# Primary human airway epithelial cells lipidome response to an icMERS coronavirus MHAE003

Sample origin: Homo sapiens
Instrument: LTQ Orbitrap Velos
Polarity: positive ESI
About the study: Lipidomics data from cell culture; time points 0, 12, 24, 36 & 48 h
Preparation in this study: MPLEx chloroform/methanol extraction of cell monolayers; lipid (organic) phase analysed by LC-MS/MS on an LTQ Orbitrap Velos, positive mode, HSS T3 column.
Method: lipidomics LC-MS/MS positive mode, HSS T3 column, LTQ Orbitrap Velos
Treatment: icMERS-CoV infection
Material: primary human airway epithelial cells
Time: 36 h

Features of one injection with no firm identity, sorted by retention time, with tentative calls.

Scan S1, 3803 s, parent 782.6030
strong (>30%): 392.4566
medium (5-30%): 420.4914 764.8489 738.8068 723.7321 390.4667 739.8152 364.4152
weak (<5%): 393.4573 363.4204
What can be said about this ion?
Ion formula probably C45H85NO7P+. Some main peaks are unassigned, so the spectrum may be mixed.

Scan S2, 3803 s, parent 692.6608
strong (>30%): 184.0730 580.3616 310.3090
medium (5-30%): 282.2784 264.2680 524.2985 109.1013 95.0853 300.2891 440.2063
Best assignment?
Likely inorganic or metal-containing ion. This scan alone may not settle the call. (p = 0.78)

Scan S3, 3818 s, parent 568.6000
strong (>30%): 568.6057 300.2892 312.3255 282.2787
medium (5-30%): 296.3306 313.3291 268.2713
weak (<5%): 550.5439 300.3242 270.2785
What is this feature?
Candidate ion formulas, none certain: C37H78NO2+ (73% of fragment height). If right, neutral C37H77NO2, [M+H]+. Under C37H78NO2+: main product ions: 312.3255 C20H42NO+, 300.3242 C19H42NO+, 300.2892 C18H38NO2+, 296.3306 C20H42N+, 282.2787 C18H36NO+, 270.2785 C17H36NO+.

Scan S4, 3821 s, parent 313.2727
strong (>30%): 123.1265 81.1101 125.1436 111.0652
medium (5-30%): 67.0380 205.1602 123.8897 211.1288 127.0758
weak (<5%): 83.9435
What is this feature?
Ion formula C19H37O3+; adduct and structure open. This scan alone may not settle the call. Some main peaks are unassigned, so the spectrum may be mixed.

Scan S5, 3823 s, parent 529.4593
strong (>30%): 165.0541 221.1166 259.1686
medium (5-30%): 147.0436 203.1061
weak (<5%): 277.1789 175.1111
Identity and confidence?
[M+H]+ of C35H60O3; a weak lead is CCCCCCCCCCCCCCCCCCOC(=O)C=Cc1cc(C(C)(C)C)c(O)c(C(C)(C)C)c1 or something close to it. Class: Fatty Acyls. (p = 0.70).
Possible structures for C35H60O3 [M+H]+ (probability): CCCCCCCCCCCCCCCCCCOC(=O)C=Cc1cc(C(C)(C)C)c(O)c(C(C)(C)C)c1 70%; other 30%
Assigned peaks: 147.0436 C9H7O2+; 165.0541 C9H9O3+; 203.1061 C13H15O2+; 221.1166 C13H17O3+; 259.1686 C17H23O2+

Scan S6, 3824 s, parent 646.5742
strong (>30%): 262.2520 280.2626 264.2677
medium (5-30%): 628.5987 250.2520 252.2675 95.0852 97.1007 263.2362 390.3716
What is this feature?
Likely inorganic or metal-containing ion. This scan alone may not settle the call. (p = 0.78)

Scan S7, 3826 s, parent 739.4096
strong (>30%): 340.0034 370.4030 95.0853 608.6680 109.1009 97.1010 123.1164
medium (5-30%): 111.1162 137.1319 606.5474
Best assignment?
Fragments with one fitting formula: 137.1319 C10H17+, 123.1164 C9H15+, 111.1162 C8H15+, 109.1009 C8H13+, 97.1010 C7H13+, 95.0853 C7H11+.

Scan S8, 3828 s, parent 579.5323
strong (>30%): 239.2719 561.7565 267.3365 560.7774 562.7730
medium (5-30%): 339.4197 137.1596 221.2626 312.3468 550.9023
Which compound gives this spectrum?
Ion formula C37H71O4+; adduct and structure open. This scan alone may not settle the call.

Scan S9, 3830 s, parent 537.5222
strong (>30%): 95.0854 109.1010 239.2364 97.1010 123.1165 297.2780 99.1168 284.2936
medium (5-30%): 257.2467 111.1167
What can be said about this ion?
Candidate ion formulas, none certain: C35H69O3+ (75% of fragment height). If right, neutral C35H68O3, [M+H]+. Under C35H69O3+: fragments: 297.2780 C19H37O2+, 257.2467 C16H33O2+, 239.2364 C16H31O+, 123.1165 C9H15+, 111.1167 C8H15+, 109.1010 C8H13+, 99.1168 C7H15+, 97.1010 C7H13+, 95.0854 C7H11+.

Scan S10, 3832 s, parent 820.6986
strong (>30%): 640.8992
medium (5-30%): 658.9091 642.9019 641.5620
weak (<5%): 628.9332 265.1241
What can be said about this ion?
Ion formula C50H94NO7+; adduct and structure open. This scan alone may not settle the call. Some main peaks are unassigned, so the spectrum may be mixed.

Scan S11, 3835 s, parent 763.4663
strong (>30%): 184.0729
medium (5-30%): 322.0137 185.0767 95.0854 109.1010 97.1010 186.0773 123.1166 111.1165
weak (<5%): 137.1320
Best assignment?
Fragments with one fitting formula: 123.1166 C9H15+, 111.1165 C8H15+, 109.1010 C8H13+, 97.1010 C7H13+, 95.0854 C7H11+.

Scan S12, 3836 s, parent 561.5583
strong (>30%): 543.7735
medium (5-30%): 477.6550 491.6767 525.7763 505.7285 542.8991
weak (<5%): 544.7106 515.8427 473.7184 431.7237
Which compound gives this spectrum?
Likely inorganic or metal-containing ion. (p = 0.65)

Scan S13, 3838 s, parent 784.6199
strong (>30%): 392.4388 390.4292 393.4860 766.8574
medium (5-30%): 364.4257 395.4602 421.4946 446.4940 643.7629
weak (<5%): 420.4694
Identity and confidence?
Ion formula probably C45H87NO7P+. This scan alone may not settle the call. Some main peaks are unassigned, so the spectrum may be mixed.

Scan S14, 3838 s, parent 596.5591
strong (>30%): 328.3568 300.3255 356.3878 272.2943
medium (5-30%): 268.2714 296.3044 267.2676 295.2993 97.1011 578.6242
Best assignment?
Ion formula probably C37H74NO4+. (p = 0.83).
Assigned peaks: 97.1011 C7H13+; 267.2676 C18H35O+; 272.2943 C17H38NO+; 295.2993 C20H39O+; 300.3255 C19H42NO+; 328.3568 C21H46NO+; 356.3878 C23H50NO+

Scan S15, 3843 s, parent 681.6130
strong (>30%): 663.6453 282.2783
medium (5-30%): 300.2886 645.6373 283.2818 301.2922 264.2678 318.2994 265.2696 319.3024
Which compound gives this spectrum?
Ion formula probably C41H81N2O5+. Another ion of the same compound would help confirm this. Some main peaks are unassigned, so the spectrum may be mixed.

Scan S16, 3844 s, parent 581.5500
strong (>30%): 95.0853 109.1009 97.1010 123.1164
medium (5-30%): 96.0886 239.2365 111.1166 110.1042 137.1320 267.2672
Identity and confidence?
Ion formula probably C37H73O4+. This scan alone may not settle the call. (p = 0.75).
Assigned peaks: 95.0853 C7H11+; 97.1010 C7H13+; 109.1009 C8H13+; 111.1166 C8H15+; 123.1164 C9H15+; 137.1320 C10H17+; 239.2365 C16H31O+; 267.2672 C18H35O+

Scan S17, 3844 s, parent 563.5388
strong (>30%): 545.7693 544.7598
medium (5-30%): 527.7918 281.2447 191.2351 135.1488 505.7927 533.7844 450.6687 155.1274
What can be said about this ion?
Likely inorganic or metal-containing ion. (p = 0.65)

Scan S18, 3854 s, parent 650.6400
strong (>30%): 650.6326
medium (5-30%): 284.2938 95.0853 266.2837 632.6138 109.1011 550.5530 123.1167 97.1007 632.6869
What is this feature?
Fragments with one fitting formula: 123.1167 C9H15+, 109.1011 C8H13+, 97.1007 C7H13+, 95.0853 C7H11+. Candidate ion formulas, none certain: C42H84NO3+ (74% of fragment height).

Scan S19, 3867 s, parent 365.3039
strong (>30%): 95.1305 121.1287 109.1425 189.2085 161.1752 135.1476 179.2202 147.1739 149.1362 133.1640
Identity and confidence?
Ion formula C23H41O3+; adduct and structure open. This scan alone may not settle the call. Some main peaks are unassigned, so the spectrum may be mixed.

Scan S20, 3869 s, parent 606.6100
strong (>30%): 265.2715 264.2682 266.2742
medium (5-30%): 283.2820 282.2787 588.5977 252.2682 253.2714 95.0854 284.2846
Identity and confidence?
Fragments with one fitting formula: 95.0854 C7H11+.

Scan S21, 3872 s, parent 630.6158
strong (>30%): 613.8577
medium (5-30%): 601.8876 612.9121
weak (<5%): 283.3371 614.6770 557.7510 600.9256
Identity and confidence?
Ion formula C42H80NO2+; adduct and structure open. This scan alone may not settle the call. Some main peaks are unassigned, so the spectrum may be mixed.

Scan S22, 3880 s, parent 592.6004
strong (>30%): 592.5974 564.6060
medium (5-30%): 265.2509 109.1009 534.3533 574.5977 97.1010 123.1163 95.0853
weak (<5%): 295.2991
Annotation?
Precursor loses CO to 564.6060. Candidate ion formulas, none certain: C39H78NO2+ (78% of fragment height). Under C39H78NO2+: main product ions: 564.6060 C38H78NO+, 295.2991 C20H39O+, 265.2509 C18H33O+, 123.1163 C9H15+, 109.1009 C8H13+, 97.1010 C7H13+, 95.0853 C7H11+.

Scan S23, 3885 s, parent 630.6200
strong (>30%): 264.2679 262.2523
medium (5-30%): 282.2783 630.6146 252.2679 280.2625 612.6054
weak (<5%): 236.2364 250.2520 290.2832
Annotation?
Tentatively the lipid Cer 42:2;O2 (C42H81NO3, [M+H-H2O]+). (p = 0.62).
Assigned peaks: 236.2364 C16H30N+; 250.2520 C17H32N+; 252.2679 C17H34N+; 262.2523 C18H32N+; 264.2679 C18H34N+; 280.2625 C18H34NO+; 282.2783 C18H36NO+; 612.6054 C42H78NO+; 630.6146 C42H80NO2+ (precursor)

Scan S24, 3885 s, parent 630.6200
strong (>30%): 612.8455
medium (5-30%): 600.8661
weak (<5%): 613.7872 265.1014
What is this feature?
Likely inorganic or metal-containing ion. (p = 0.65)

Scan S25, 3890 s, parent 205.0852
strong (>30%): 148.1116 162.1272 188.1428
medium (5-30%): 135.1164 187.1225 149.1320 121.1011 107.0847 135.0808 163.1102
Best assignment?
Ion formula probably C12H13O3+. This spectrum alone may not be enough to confirm it.

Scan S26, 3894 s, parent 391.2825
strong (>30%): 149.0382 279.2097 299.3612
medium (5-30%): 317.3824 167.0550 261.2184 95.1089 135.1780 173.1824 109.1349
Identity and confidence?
Ion formula probably C24H39O4+. (p = 0.86).
Assigned peaks: 279.2097 C21H27+

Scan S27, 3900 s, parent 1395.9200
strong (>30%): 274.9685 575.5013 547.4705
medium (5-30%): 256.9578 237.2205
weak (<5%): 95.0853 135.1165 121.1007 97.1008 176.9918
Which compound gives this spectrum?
Likely formula C75H138O17P2 ([M+Na]+, ion C75H138NaO17P2+). Class: Glycerophospholipids. (p = 0.82).
Assigned peaks: 95.0853 C7H11+; 121.1007 C9H13+; 135.1165 C10H15+; 237.2205 C16H29O+; 256.9578 C3H8NaO8P2+; 274.9685 C3H10NaO9P2+

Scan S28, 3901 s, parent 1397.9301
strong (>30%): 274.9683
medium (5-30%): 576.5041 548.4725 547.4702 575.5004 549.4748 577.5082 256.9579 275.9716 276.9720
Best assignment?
Ion formula probably C75H138NaO17P2+. The selected precursor is its M+2 isotope peak.

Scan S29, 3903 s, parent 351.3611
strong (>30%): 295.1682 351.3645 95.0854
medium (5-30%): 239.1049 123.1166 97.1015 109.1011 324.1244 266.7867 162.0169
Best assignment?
Fragments with one fitting formula: 123.1166 C9H15+, 109.1011 C8H13+, 97.1015 C7H13+, 95.0854 C7H11+.

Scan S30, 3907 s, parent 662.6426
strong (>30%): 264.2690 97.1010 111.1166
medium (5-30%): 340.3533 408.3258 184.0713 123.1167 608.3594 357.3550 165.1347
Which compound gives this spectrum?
Ion formula probably C43H84NO3+.

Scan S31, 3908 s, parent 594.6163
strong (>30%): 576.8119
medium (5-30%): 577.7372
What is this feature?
Ion formula C39H80NO2+; adduct and structure open. This scan alone may not settle the call. Some main peaks are unassigned, so the spectrum may be mixed.

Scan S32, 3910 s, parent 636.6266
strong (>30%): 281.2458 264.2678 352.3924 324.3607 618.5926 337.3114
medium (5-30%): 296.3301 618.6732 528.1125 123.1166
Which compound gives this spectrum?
Tentatively the lipid Cer 41:1;O2 (C41H81NO3, [M+H]+). (p = 0.51).
Assigned peaks: 123.1166 C9H15+; 264.2678 C18H34N+; 281.2458 C18H33O2+; 296.3301 C20H42N+; 324.3607 C22H46N+; 352.3924 C24H50N+

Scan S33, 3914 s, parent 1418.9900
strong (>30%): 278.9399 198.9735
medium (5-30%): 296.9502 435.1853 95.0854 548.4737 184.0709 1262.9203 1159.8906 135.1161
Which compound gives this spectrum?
Fragments with one fitting formula: 135.1161 C10H15+, 95.0854 C7H11+.

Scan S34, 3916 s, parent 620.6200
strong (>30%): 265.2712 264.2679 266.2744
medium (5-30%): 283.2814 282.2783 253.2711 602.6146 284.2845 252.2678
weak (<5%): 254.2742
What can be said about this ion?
Ion formula probably C41H80NO2+. The selected precursor is its M+2 isotope peak.
